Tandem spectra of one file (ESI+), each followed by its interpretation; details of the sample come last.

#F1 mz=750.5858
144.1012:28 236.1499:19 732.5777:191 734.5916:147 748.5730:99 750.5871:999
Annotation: Best ion formula, uncertain: C44H80NO8+. tR 1225 s.

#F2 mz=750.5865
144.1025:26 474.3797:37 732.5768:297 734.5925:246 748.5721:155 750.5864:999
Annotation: Best ion formula, uncertain: C44H80NO8+. tR 1222 s.

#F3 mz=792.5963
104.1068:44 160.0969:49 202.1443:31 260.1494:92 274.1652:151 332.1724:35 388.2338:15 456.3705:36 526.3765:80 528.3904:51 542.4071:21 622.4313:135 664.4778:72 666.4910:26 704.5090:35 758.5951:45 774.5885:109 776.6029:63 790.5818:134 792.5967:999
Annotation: Fragments with one fitting formula: 160.0969 C7H14NO3+, 104.1068 C5H14NO+. No confident formula. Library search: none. tR 1217 s.

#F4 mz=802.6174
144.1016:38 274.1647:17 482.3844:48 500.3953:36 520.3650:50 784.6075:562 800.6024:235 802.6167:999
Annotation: Mass differences fit H2O to 784.6075. Fragments with one fitting formula: 144.1016 C7H14NO2+. No confident formula. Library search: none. tR 1227 s.

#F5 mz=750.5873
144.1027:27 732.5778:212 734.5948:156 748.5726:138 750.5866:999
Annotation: Best ion formula, uncertain: C44H80NO8+. tR 1224 s.

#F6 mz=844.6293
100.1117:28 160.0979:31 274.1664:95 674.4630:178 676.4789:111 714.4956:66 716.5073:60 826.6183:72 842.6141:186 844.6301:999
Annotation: Mass differences fit H2O to 826.6183. Fragments with one fitting formula: 100.1117 C6H14N+. No confident formula. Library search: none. tR 1235 s.

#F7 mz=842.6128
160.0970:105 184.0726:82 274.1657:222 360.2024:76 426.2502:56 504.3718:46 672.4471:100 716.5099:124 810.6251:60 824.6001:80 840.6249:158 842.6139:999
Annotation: Mass differences fit H2O to 824.6001. Fragments with one fitting formula: 160.0970 C7H14NO3+. No confident formula. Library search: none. tR 1224 s.

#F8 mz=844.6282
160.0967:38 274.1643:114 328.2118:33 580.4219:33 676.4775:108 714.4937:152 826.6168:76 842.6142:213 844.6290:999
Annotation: Mass differences fit H2O to 826.6168. Fragments with one fitting formula: 160.0967 C7H14NO3+. No confident formula. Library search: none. tR 1231 s.

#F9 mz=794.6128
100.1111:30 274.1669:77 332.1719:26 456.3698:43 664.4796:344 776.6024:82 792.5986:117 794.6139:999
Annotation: Mass differences fit H2O to 776.6024. Fragments with one fitting formula: 100.1111 C6H14N+. No confident formula. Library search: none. tR 1240 s.

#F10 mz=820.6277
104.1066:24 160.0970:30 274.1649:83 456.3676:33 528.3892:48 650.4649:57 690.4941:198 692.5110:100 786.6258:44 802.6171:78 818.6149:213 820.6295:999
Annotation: Mass differences fit H2O to 802.6171. Fragments with one fitting formula: 160.0970 C7H14NO3+, 104.1066 C5H14NO+. No confident formula. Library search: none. tR 1239 s.

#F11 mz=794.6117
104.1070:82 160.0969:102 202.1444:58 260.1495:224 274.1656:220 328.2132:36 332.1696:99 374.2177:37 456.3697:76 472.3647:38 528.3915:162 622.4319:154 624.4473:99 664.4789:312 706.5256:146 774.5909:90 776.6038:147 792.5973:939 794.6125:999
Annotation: Fragments with one fitting formula: 160.0969 C7H14NO3+, 104.1070 C5H14NO+. No confident formula. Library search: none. tR 1225 s.

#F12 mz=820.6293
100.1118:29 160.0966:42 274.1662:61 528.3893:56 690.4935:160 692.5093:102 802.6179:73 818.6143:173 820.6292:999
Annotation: Mass differences fit H2O to 802.6179. Fragments with one fitting formula: 160.0966 C7H14NO3+, 100.1118 C6H14N+. No confident formula. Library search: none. tR 1240 s.

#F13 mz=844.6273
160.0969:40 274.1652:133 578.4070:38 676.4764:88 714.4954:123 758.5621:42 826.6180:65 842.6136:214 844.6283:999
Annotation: Mass differences fit H2O to 826.6180. Fragments with one fitting formula: 160.0969 C7H14NO3+. No confident formula. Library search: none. tR 1232 s.

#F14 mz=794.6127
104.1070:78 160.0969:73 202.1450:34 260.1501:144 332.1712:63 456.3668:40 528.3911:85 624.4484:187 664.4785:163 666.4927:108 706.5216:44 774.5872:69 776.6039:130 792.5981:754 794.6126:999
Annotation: Mass differences fit H2O to 776.6039. Fragments with one fitting formula: 160.0969 C7H14NO3+, 104.1070 C5H14NO+. No confident formula. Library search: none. tR 1229 s.

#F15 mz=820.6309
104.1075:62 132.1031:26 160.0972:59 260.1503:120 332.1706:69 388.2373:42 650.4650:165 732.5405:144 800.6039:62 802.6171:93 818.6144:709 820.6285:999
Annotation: Mass differences fit H2O to 802.6171. Fragments with one fitting formula: 160.0972 C7H14NO3+, 104.1075 C5H14NO+. No confident formula. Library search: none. tR 1235 s.

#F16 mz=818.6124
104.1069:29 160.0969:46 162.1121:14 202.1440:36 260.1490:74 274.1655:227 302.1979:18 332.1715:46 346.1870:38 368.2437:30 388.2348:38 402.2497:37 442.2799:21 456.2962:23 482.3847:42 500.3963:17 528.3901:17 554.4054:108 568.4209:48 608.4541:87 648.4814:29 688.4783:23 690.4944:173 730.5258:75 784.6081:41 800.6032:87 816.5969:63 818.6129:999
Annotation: Mass differences fit H2O to 800.6032. Fragments with one fitting formula: 162.1121 C7H16NO3+, 160.0969 C7H14NO3+, 104.1069 C5H14NO+. No confident formula. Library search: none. tR 1216 s.

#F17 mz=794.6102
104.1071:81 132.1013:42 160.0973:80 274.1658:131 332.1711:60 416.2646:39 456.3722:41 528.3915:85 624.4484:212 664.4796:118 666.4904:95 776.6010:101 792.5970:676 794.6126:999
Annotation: Mass differences fit H2O to 776.6010. Fragments with one fitting formula: 160.0973 C7H14NO3+, 104.1071 C5H14NO+. No confident formula. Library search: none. tR 1230 s.

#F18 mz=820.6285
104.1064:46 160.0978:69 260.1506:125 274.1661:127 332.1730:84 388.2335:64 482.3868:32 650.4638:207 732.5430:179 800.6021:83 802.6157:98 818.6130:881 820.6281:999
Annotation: Mass differences fit H2O to 802.6157. Fragments with one fitting formula: 104.1064 C5H14NO+. No confident formula. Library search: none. tR 1233 s.

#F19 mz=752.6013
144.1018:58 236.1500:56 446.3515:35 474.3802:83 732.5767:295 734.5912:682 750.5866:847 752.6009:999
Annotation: Mass differences fit H2O to 734.5912. Fragments with one fitting formula: 144.1018 C7H14NO2+. No confident formula. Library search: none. tR 1219 s.

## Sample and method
Sample origin: Dictyota menstrualis
Mass spectrometer: impact II
Preparation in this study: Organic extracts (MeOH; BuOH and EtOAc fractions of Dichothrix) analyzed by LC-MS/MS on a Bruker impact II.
Study: Sea Urchin Feeding studies
